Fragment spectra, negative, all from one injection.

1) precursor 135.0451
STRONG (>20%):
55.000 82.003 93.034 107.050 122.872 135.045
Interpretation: C8H7O2-; most likely C8H8O2 as [M-H]-. No structure assigned. The spectrum may be mixed. RT = 15.0 min Energy setting: 40.

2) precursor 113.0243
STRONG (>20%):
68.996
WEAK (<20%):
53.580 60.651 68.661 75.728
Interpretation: Tentative composition C5H5O3-. This scan alone may not settle the call. Some main peaks are unassigned, so the spectrum may be mixed. The spectrum may be mixed. RT = 15.0 min Energy setting: 40.

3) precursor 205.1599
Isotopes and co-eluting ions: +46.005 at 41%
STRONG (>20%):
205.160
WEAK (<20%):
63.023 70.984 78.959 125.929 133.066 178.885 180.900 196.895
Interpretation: Tentative composition C14H21O-. This spectrum alone may not be enough to confirm it. RT = 15.0 min Energy setting: 40.

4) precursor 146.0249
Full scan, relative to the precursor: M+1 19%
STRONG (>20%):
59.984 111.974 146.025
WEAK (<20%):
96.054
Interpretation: Tentative composition C8H4NO2-. RT = 15.1 min Energy setting: 40.

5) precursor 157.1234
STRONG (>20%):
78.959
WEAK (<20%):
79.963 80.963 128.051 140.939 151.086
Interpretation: Tentative composition C9H17O2-. Some main peaks are unassigned, so the spectrum may be mixed. The spectrum may be mixed. RT = 15.1 min Energy setting: 40.

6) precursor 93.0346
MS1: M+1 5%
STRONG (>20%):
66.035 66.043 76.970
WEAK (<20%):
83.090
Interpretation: Tentative composition C6H5O-. Some main peaks are unassigned, so the spectrum may be mixed. RT = 15.1 min Energy setting: 40.

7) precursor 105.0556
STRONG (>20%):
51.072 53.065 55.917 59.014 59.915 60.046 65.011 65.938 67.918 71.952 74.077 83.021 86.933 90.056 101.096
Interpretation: Tentative composition C4H9O3-. Another ion of the same compound would help confirm this. Some main peaks are unassigned, so the spectrum may be mixed. RT = 15.2 min Energy setting: 40.

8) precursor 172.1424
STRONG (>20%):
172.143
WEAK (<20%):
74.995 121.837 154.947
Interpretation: Tentative composition C10H19O2-. What was isolated is the M+1 isotope of that ion. RT = 15.2 min Energy setting: 40.

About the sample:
Instrument: Thermo Q Exactive HF-X Orbitrap
Method: negative ion data-dependent MS/MS
Run type: pooled QC
Run details: material: Blood (serum); chromatography: HILIC; SeQuant ZIC- pHILIC (150 x 2.1mm,5um)
Data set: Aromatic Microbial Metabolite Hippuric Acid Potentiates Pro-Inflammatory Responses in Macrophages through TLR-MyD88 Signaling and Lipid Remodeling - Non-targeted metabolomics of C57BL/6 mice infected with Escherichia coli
